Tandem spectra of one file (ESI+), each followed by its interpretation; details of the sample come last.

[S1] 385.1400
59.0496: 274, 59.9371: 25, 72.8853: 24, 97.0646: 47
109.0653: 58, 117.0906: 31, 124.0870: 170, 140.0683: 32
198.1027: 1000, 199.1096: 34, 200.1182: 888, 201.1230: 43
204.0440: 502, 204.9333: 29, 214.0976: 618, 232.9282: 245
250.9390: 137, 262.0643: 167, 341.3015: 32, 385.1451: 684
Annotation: By mass alone: 109.0653 C7H9O+, 59.0496 C3H7O+. RT = 3.5 min

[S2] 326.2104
58.0657: 1000 = C3H8N+, 59.0497: 86 = C3H7O+, 95.0856: 22, 97.0647: 21
108.0448: 29, 137.0574: 22, 142.0617: 50, 156.0116: 181
157.0140: 34, 163.0742: 20, 170.0929: 30, 262.9291: 24
294.1852: 114 = C20H24NO+ (CH4O lost), 303.7793: 22, 326.2108: 27 = precursor
Annotation: Tentative composition C21H28NO2+. RT = 3.5 min

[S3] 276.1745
58.0657: 205 = C3H8N+ dimethyliminium, 84.0809: 148 = C5H10N+, 84.9599: 28, 91.0543: 10
105.0699: 8, 115.0541: 29 = C9H7+, 117.0700: 35 = C9H9+, 153.0698: 32 = C12H9+
160.8667: 8, 164.1699: 8, 167.9266: 8, 187.0492: 8
191.0854: 120 = C15H11+ (C5H11N lost), 203.0852: 10, 204.0907: 10, 205.1014: 112 = C16H13+ from *C=C1c2ccccc2C=Cc2ccccc21
212.9471: 14, 215.0859: 52, 216.0935: 292 = C17H12+•, 217.0977: 16
229.1020: 16, 230.9571: 45, 231.0940: 13, 231.1170: 331 = C18H15+ (C2H7N lost)
232.1208: 29, 233.1329: 14 = C18H17+ (C2H5N lost), 235.1693: 8, 276.1744: 1000 = precursor
Annotation: [M+H]+ of C20H21N, probably cyclobenzaprine, CN(C)CCC=C1c2ccccc2C=Cc2ccccc21. Likely class: Dibenzocycloheptenes. RT = 3.7 min.
Structure candidates for C20H21N [M+H]+, most likely first: cyclobenzaprine, CN(C)CCC=C1c2ccccc2C=Cc2ccccc21 75%; none of these 25%

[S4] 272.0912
54.9859: 32, 55.0548: 52 = C4H7+, 57.0705: 69, 64.0041: 34
67.0549: 55 = C5H7+, 69.0704: 66 = C5H9+, 81.0701: 52 = C6H9+, 83.0859: 49
84.9599: 187, 95.0856: 93, 156.0116: 244, 172.1124: 203 = C12H14N+ (C3O4 lost)
188.1070: 169 = C12H14NO+ (C3O3 lost), 192.9112: 222, 200.1072: 612 = C13H14NO+ (C2O3 lost), 204.1020: 161
208.9546: 55, 210.9210: 98, 216.1015: 56 = C13H14NO2+ (C2O2 lost), 220.9065: 61
226.9046: 60, 228.1019: 537 = C14H14NO2+ (CO2 lost), 238.9169: 46, 244.0969: 179 = C14H14NO3+ (CO lost)
248.9000: 101, 266.9111: 67, 272.0915: 1000 = precursor
Annotation: Tentative composition C15H14NO4+. RT = 3.6 min

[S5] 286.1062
56.9652: 21, 95.0854: 26, 109.1009: 24, 156.0110: 68
222.8994: 34, 240.9097: 150, 253.0854: 37, 268.0963: 1000 = C16H14NO3+ (H2O lost)
269.1002: 64, 286.1069: 650 = precursor
Annotation: [M+H]+ of C16H15NO4, probably Coumarin 343, O=C(O)c1cc2cc3c4c(c2oc1=O)CCCN4CCC3. Likely class: Coumarins and derivatives. RT = 4.2 min.
Structure candidates for C16H15NO4 [M+H]+, most likely first: Coumarin 343, O=C(O)c1cc2cc3c4c(c2oc1=O)CCCN4CCC3 75%; none of these 25%

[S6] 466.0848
97.0840: 34, 108.0445: 78 = C6H6NO+, 108.0873: 47, 143.8248: 40
147.8283: 45, 154.0609: 167 = C6H8N3O2+ from *Nc1cc(OC)nc(OC)n1, 155.0695: 301 = C8H11O3+, 156.0116: 784 = C6H6NO2S+ from *S(=O)(=O)c1ccc(N)cc1
156.0772: 754 = C6H10N3O2+ from *Nc1cc(OC)nc(OC)n1, 156.2013: 44, 183.0929: 49, 218.0235: 57
243.0880: 246, 245.1047: 57, 247.0528: 73, 310.0728: 221
466.0860: 1000 = precursor
Annotation: [M+H]+ of C18H19N5O6S2, probably COc1cc(NS(=O)(=O)c2ccc(NS(=O)(=O)c3ccc(N)cc3)cc2)nc(OC)n1. Likely class: Benzene and substituted derivatives. RT = 3.7 min.
Structure candidates for C18H19N5O6S2 [M+H]+, most likely first: COc1cc(NS(=O)(=O)c2ccc(NS(=O)(=O)c3ccc(N)cc3)cc2)nc(OC)n1 74%; none of these 26%

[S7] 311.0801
69.0703: 39 = C5H9+, 71.0859: 31, 81.0702: 140 = C6H9+, 92.0495: 67 = C6H6N+
95.0855: 129 = C7H11+, 97.1016: 43, 99.0803: 37 = C6H11O+, 107.0853: 42 = C8H11+
108.0445: 373 = C6H6NO+, 111.0804: 43 = C7H11O+, 117.0690: 36 = C9H9+, 121.1011: 60 = C9H13+
125.0971: 43 = C8H13O+, 135.1167: 67 = C10H15+, 156.0115: 591 = C6H6NO2S+, 156.0768: 880 = C6H10N3O2+
207.1714: 36, 218.0227: 153 = C6H8N3O4S+ (C6H7N lost), 240.1014: 58, 245.1033: 222 = C12H13N4O2+ (H2O2S lost)
266.0804: 146, 282.0772: 38, 282.7787: 35, 284.0912: 236
288.9277: 62, 311.0797: 1000 = precursor
Annotation: [M+H]+ of C12H14N4O4S; probably Sulfadimethoxine, COc1cc(NS(=O)(=O)c2ccc(N)cc2)nc(OC)n1 or a near isomer. RT = 3.7 min.
Structure candidates for C12H14N4O4S [M+H]+, most likely first: Sulfadimethoxine, COc1cc(NS(=O)(=O)c2ccc(N)cc2)nc(OC)n1 44%; sulphamoprine, COc1cc(OC)nc(NS(=O)(=O)c2ccc(N)cc2)n1 19%; Sulfadoxine, COc1ncnc(NS(=O)(=O)c2ccc(N)cc2)c1OC 7%; none of these 30%

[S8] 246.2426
56.9654: 34, 57.0705: 17 = C4H9+, 70.0656: 29, 71.0860: 6 = C5H11+
81.0701: 5 = C6H9+, 84.9600: 5, 85.1014: 7 = C6H13+, 88.0758: 71
97.1015: 6 = C7H13+, 102.0915: 29, 106.0864: 55, 124.0870: 112
198.0455: 5, 212.0614: 24, 214.0622: 8, 223.0684: 15
227.1842: 7, 228.1971: 8, 228.2324: 62 = C14H30NO+ (H2O lost), 246.2428: 1000 = precursor
Annotation: The ion is C14H32NO2+. Likely class: Fatty Acyls. RT = 3.7 min

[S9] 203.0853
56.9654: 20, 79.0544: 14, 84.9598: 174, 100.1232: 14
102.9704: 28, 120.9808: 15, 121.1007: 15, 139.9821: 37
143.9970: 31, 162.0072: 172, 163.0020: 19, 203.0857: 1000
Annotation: By mass alone: 79.0544 C6H7+. RT = 3.8 min

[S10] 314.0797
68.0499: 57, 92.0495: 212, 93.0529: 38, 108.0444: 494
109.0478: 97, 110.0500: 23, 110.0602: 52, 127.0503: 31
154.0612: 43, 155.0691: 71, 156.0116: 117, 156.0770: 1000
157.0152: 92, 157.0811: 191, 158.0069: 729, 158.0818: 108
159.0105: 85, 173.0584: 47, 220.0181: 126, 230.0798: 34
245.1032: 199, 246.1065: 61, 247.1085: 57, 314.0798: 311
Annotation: Ranked ion formulas (unconfirmed): C12H16N3O5S+ (82% of fragment height). The first would be C12H15N3O5S as [M+H]+. If C12H16N3O5S+: peaks explained: 220.0181 C9H6N3O2S+, 158.0818 C7H12NO3+, 156.0770 C6H10N3O2+, 156.0116 C6H6NO2S+, 154.0612 C6H8N3O2+, 110.0602 C6H8NO+, 108.0444 C6H6NO+, 92.0495 C6H6N+, 68.0499 C4H6N+. RT = 3.1 min

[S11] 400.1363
71.0856: 35, 85.1013: 44 = C6H13+, 101.0594: 46 = C5H9O2+, 111.0434: 45 = C6H7O2+
147.0651: 54 = C6H11O4+, 154.9428: 38, 168.9082: 50, 185.0420: 431 = C6H10NaO5+
206.9286: 57, 216.1022: 1000 = C13H14NO2+, 216.8714: 45, 217.1038: 51
238.0843: 96 = C13H13NNaO2+, 239.0915: 200 = C12H15O5+, 240.1004: 51 = C13H15NNaO2+, 255.1965: 48
400.1360: 187 = precursor
Annotation: Ion C19H23NNaO7+, likely [M+Na]+ of C19H23NO7; structure open. This scan alone may not settle the call. RT = 3.3 min

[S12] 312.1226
81.0699: 13, 84.9599: 32, 95.0859: 9, 108.0443: 40 = C6H6NO+
156.0115: 72, 156.0769: 77, 192.9102: 34, 210.0908: 14
212.0703: 73 = C13H10NO2+, 220.9069: 25, 238.0870: 10, 238.9156: 11
240.1020: 138 = C15H14NO2+ (C3H4O2 lost), 248.9007: 87, 266.0810: 188 = C16H12NO3+ (C2H6O lost), 266.9109: 48
267.0851: 10, 284.0915: 449 = C16H14NO4+ (C2H4 lost), 285.0947: 26, 288.9275: 26
312.1223: 1000 = precursor
Annotation: Ion C18H18NO4+, likely [M+H]+ of C18H17NO4; structure open. RT = 3.7 min

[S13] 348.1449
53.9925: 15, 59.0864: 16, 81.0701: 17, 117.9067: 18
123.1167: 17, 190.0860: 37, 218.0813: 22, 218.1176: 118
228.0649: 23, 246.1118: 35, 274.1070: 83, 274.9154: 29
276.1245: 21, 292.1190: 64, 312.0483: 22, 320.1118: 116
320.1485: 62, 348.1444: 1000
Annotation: Ranked ion formulas (unconfirmed): C18H22NO6+ (82% of fragment height). By mass alone: 123.1167 C9H15+, 81.0701 C6H9+, 59.0864 C4H11+. RT = 4.0 min

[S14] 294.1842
58.0656: 931 = C3H8N+, 84.0809: 336 = C5H10N+, 216.0936: 44, 231.1168: 88 = C18H15+ (C2H9NO lost)
249.1272: 39, 276.1744: 1000 = C20H22N+ (H2O lost), 277.1780: 94, 294.1835: 79 = precursor
Annotation: Tentatively E-10-Hydroxyamitriptyline, CN(C)CCC=C1c2ccccc2CC(O)c2ccccc21 (C20H23NO, [M+H]+). RT = 3.5 min.
Structure candidates for C20H23NO [M+H]+, most likely first: E-10-Hydroxyamitriptyline, CN(C)CCC=C1c2ccccc2CC(O)c2ccccc21 70%; CN(C)CCCC1(O)c2ccccc2C=Cc2ccccc21 7%; none of these 23%

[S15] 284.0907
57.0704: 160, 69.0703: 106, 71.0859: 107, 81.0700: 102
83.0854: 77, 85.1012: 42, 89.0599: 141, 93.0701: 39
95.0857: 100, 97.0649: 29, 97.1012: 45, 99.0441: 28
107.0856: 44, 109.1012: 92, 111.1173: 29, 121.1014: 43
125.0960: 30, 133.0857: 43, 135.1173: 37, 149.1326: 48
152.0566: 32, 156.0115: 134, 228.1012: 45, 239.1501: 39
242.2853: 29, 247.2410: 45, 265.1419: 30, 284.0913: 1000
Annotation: By mass alone: 121.1014 C9H13+, 109.1012 C8H13+, 107.0856 C8H11+, 99.0441 C5H7O2+, 97.1012 C7H13+, 97.0649 C6H9O+, 95.0857 C7H11+, 93.0701 C7H9+, 89.0599 C4H9O2+, 85.1012 C6H13+, 83.0854 C6H11+, 81.0700 C6H9+, 71.0859 C5H11+, 69.0703 C5H9+, 57.0704 C4H9+. Possible markers: 89.0599 (polyethylene glycol unit). RT = 3.7 min

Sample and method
Species: Homo sapiens
Instrument: Q Exactive
Study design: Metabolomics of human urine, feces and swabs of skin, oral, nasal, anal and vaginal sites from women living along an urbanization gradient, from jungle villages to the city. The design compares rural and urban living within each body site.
Sample: method: C18 positive ESI, Q Exactive
Data set: Amerindians UrbanizationGradient
MassIVE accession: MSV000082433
